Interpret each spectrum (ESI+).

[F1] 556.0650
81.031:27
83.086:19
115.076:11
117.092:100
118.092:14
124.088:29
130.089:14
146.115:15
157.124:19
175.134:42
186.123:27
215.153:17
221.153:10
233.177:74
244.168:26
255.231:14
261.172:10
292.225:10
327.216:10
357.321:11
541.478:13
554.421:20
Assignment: Fragments with one fitting formula: 157.124 C9H17O2+, 83.086 C6H11+. Observed at 9.0 min.

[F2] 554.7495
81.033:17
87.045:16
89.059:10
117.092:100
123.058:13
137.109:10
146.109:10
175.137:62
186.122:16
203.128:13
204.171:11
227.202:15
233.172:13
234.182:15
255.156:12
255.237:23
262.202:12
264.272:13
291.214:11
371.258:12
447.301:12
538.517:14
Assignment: Fragments with one fitting formula: 137.109 C8H13N2+, 87.045 C4H7O2+. Observed at 9.0 min.

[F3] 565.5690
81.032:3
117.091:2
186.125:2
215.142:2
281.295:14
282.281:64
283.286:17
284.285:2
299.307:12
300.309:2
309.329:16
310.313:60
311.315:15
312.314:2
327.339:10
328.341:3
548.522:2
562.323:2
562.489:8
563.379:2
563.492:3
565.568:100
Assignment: [M+H]+ of C36H72N2O2; probably N-[2-(hexadecanoylamino)ethyl]octadecanamide, CCCCCCCCCCCCCCCCCC(=O)NCCNC(=O)CCCCCCCCCCCCCCC or a near isomer. Confidence 0.72. Observed at 9.0 min.
Possible structures for C36H72N2O2 [M+H]+ (probability): N-[2-(hexadecanoylamino)ethyl]octadecanamide, CCCCCCCCCCCCCCCCCC(=O)NCCNC(=O)CCCCCCCCCCCCCCC (0.72) | not listed (0.28)
Peaks: m/z 281.295 C18H37N2+ | m/z 282.281 C18H36NO+ | m/z 299.307 C18H39N2O+ | m/z 309.329 C20H41N2+ | m/z 310.313 C20H40NO+ | m/z 327.339 C20H43N2O+ | m/z 565.568 precursor

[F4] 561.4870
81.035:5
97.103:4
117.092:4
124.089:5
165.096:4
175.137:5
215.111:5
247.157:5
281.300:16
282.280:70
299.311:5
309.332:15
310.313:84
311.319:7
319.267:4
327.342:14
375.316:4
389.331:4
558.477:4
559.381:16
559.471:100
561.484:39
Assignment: Best ion formula, uncertain: C36H65O4+. This scan alone may not settle the call. Much of the strong signal is not assigned to this ion. Observed at 9.0 min.

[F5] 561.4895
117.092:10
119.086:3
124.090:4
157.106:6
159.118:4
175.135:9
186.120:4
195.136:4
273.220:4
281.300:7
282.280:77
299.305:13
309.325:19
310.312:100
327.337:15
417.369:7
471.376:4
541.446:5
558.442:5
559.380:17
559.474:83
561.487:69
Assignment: Best ion formula, uncertain: C36H65O4+. This scan alone may not settle the call. Much of the strong signal is not assigned to this ion. Observed at 9.0 min.

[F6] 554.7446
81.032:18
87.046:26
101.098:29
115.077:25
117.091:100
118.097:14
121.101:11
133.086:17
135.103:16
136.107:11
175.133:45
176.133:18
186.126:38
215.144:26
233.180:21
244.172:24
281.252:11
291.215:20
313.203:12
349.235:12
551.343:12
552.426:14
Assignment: Fragments with one fitting formula: 135.103 C6H15O3+, 115.077 C6H11O2+, 87.046 C4H7O2+. Observed at 9.0 min.

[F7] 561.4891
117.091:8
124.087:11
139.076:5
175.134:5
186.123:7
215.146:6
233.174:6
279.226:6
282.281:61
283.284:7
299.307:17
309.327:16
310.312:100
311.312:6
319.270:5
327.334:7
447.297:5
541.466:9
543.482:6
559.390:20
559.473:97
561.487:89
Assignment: Best ion formula, uncertain: C36H65O4+. This scan alone may not settle the call. Observed at 9.0 min.

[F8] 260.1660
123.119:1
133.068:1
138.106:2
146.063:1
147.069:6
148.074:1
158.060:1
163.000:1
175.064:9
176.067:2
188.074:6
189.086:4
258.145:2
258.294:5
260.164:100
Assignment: Tentatively 2-heptyl-3-hydroxy-4(1H)-Quinolone, CCCCCCCc1nc2ccccc2c(O)c1O (C16H21NO2, [M+H]+). Observed at 9.0 min.

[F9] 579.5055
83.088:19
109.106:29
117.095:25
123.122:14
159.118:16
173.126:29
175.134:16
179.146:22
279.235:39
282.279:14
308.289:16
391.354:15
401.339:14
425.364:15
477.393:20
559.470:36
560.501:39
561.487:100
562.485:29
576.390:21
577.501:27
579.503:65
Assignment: Best ion formula, uncertain: C36H67O5+. This scan alone may not settle the call. Observed at 9.0 min.

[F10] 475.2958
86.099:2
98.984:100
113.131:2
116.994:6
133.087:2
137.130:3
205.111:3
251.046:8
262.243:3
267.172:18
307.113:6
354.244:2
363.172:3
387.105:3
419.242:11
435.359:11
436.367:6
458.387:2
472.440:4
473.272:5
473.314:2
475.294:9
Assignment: Best ion formula, uncertain: C28H44O4P+. This scan alone may not settle the call. Confidence 0.88. Observed at 9.0 min.
Possible structures for C28H43O4P [M+H]+ (probability): CC(C)(C)CC(C)(C)c1ccc(OP(=O)(O)Oc2ccc(C(C)(C)CC(C)(C)C)cc2)cc1 (0.12) | bis(2,4-ditert-butylphenyl) hydrogen phosphate, CC(C)(C)c1ccc(OP(=O)(O)Oc2ccc(C(C)(C)C)cc2C(C)(C)C)c(C(C)(C)C)c1 (0.04) | not listed (0.84)
Peaks: m/z 98.984 H4O4P+ | m/z 251.046 C12H12O4P+ | m/z 267.172 C12H28O4P+ | m/z 307.113 C16H20O4P+

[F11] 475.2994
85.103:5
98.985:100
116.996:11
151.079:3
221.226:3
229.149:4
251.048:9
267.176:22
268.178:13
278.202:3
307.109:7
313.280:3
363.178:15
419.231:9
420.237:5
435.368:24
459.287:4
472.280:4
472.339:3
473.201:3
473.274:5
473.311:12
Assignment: Best ion formula, uncertain: C28H44O4P+. This scan alone may not settle the call. Confidence 0.82. Observed at 9.0 min.
Peaks: m/z 98.985 H4O4P+ | m/z 251.048 C12H12O4P+

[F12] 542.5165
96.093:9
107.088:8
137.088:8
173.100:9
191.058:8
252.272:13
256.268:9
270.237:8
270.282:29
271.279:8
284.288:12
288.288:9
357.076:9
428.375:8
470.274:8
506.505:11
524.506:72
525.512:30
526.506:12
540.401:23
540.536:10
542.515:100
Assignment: Probably Cer 33:0;O3, C33H67NO4, as [M+H]+. Observed at 9.1 min.

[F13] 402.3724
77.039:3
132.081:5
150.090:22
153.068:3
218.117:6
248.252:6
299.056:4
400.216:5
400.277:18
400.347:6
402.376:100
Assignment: Best ion formula, uncertain: C27H48NO+. This scan alone may not settle the call. Observed at 9.1 min.

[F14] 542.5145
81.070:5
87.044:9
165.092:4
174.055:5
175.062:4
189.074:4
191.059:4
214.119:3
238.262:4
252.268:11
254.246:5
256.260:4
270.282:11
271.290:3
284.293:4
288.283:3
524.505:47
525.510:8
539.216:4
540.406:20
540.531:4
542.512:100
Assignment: Losses from the precursor: H2O to 524.505. Fragments with one fitting formula: 87.044 C4H7O2+, 81.070 C6H9+. Observed at 9.1 min.

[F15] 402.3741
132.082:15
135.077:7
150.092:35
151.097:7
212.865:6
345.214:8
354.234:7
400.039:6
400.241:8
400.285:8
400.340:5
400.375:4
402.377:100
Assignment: Best ion formula, uncertain: C27H48NO+. Observed at 9.1 min.

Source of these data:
Species: Homo sapiens
Mass spectrometer: maXis
Study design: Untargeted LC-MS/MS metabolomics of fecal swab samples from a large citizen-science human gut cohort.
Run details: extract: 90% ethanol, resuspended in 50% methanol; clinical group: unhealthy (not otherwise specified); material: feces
Data set: AmericanGut3K dataset
Keywords: Fecal
Repository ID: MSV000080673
